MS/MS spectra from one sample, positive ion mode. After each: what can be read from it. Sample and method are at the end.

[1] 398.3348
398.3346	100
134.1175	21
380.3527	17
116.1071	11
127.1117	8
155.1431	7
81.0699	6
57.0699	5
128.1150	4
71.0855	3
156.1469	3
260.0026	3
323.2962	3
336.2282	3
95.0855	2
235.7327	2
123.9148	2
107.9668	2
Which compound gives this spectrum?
Composition C24H45O4+; not identified further. What was isolated is the M+1 isotope of that ion. Retention 8.8 min. CE 23.

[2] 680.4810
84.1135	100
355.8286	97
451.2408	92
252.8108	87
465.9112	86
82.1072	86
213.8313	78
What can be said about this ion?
Composition C42H67NO4P+; not identified further. Another ion of the same compound would help confirm this. Much of the strong signal is not assigned to this ion. Retention 8.8 min. CE 23.

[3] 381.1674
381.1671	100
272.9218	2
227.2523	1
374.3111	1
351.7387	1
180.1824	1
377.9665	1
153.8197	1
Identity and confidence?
Tentative composition C21H26NaO5+. Another ion of the same compound would help confirm this. Retention 8.8 min. CE 23.

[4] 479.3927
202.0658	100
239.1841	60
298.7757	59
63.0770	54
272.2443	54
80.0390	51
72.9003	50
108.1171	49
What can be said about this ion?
Tentative composition C29H52NO4+. What was isolated is the M+1 isotope of that ion. Retention 8.9 min. CE 23.

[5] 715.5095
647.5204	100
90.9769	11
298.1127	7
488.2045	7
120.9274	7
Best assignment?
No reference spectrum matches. Ranked ion formulas (unconfirmed): C38H71N2O10+, score 0.26. Retention 8.9 min. CE 23.

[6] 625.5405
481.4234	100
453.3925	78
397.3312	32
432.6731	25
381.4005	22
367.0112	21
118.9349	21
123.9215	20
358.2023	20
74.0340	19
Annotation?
Tentative composition C38H73O6+. Retention 8.9 min. CE 23.

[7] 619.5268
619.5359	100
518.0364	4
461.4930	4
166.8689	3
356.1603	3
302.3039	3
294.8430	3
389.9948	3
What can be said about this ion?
Tentative composition C37H72NaO5+. Another ion of the same compound would help confirm this. The spectrum may be mixed. Retention 9.0 min. CE 23.

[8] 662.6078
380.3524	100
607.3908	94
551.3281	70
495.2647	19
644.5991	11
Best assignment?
Composition C42H80NO4+; not identified further. Much of the strong signal is not assigned to this ion. Retention 9.0 min. CE 23.

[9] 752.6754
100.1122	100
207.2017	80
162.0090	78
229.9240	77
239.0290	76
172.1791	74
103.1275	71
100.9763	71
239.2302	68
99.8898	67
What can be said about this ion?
Tentative composition C46H90NO6+. A better scan would help confirm this. Much of the strong signal is not assigned to this ion. Retention 9.1 min. CE 23.

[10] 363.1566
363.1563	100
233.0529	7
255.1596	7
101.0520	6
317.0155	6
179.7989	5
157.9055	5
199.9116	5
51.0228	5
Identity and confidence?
Tentative composition C21H24NaO4+. Another ion of the same compound would help confirm this. Retention 9.2 min. CE 23.

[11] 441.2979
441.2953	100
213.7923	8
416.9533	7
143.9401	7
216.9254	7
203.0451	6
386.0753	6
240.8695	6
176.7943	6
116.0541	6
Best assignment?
Tentative composition C26H42NaO4+. Another ion of the same compound would help confirm this. The spectrum may be mixed. Retention 9.2 min. CE 23.

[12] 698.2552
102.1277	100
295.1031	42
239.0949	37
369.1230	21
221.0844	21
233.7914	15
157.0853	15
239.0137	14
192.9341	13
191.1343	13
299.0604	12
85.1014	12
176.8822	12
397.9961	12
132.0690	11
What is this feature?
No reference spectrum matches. Formula: undetermined. The spectrum may be mixed. Retention 9.3 min. CE 23.

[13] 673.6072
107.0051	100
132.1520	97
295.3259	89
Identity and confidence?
Tentative composition C39H81N2O6+. Another ion of the same compound would help confirm this. Retention 9.4 min. CE 23.

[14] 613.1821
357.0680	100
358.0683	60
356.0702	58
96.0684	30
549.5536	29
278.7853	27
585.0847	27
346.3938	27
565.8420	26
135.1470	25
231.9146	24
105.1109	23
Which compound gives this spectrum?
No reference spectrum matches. Ranked ion formulas (unconfirmed): C33H29N2O10+, score 0.22. Retention 9.6 min. CE 23.

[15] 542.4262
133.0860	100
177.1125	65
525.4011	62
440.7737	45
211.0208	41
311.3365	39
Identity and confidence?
Tentative composition C27H60NO9+. Retention 9.6 min. CE 23.

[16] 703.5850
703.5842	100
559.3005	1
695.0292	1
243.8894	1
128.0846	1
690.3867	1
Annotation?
Tentative composition C42H80NaO6+. Another ion of the same compound would help confirm this. Retention 9.6 min. CE 23.

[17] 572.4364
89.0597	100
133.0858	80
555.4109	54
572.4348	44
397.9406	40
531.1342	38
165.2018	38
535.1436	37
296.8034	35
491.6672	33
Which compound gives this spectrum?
Tentative composition C28H62NO10+. The call may need more than this one scan. The spectrum may be mixed. Retention 9.7 min. CE 23.
Structure candidates for C28H58O10 [M+NH4]+, most likely first: CCCCCCCCCCOCCOCCOCCOCCOCCOCCOCCOCCOCCO, p=31%; not listed, p=69%
Peaks: 89.0597 C4H9O2+; 133.0858 C6H13O3+; 555.4109 C28H59O10+ (NH3 lost); 572.4348 precursor

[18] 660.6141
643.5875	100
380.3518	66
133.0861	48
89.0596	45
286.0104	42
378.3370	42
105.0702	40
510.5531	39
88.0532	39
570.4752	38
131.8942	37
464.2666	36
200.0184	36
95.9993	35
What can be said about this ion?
Likely inorganic or metal-containing ion. A better scan would help confirm this. Retention 10.1 min. CE 23.

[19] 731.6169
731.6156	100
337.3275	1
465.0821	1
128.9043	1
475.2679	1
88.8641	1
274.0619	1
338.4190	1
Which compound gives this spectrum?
Composition C44H84NaO6+; not identified further. Another ion of the same compound would help confirm this. Retention 10.2 min. CE 23.

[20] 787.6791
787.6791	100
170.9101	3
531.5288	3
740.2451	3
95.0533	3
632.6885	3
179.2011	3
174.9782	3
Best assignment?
Composition C48H92NaO6+; not identified further. Another ion of the same compound would help confirm this. Retention 11.3 min. CE 23.

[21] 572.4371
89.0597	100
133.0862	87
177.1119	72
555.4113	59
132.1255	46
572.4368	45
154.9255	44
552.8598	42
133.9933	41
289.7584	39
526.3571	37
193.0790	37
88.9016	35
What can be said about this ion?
Composition C28H62NO10+; not identified further. A better scan would help confirm this. Retention 11.4 min. CE 23.

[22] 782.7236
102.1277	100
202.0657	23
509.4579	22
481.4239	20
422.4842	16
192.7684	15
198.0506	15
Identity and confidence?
Tentative composition C48H96NO6+. Retention 11.6 min. CE 23.
Peaks: 481.4239 C30H57O4+

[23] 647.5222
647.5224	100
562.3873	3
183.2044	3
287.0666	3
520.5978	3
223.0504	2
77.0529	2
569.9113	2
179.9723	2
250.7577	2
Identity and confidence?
Composition C38H72NaO6+; not identified further. Another ion of the same compound would help confirm this. Retention 11.6 min. CE 23.

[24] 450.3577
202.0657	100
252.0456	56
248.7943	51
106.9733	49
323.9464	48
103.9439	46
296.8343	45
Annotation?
Tentative composition C27H48NO4+. Much of the strong signal is not assigned to this ion. Retention 12.1 min. CE 23.

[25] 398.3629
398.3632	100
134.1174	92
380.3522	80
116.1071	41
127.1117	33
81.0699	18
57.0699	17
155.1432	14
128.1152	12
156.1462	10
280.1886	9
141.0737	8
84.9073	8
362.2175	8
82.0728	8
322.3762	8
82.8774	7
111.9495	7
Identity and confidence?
Tentatively the lipid FA 18:1 amide of diisopropanolamine (C24H47NO3, [M+H]+). Retention 12.1 min. CE 23.
Peaks: 57.0699 C4H9+; 81.0699 C6H9+; 116.1071 C6H14NO+; 127.1117 C8H15O+; 134.1174 C6H16NO2+; 155.1432 C10H19O+; 380.3522 C24H46NO2+ (H2O lost); 398.3632 precursor

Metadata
Sample origin: Homo sapiens
Mass spectrometer: Thermo Orbitrap Exploris 240
Preparation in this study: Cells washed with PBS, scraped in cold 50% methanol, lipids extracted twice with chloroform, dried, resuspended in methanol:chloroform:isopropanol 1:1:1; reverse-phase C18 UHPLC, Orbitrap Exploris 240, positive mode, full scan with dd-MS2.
Run details: time: 48 hours post infection; strain: HFF-hTERT fibroblasts; treatment: HCMV infection (TB40/E-GFP); material: cultured fibroblast cells; chromatography: Reversed phase; Phenomenex Kinetex C18 (100 x 2.1mm,2.6um)
Dataset: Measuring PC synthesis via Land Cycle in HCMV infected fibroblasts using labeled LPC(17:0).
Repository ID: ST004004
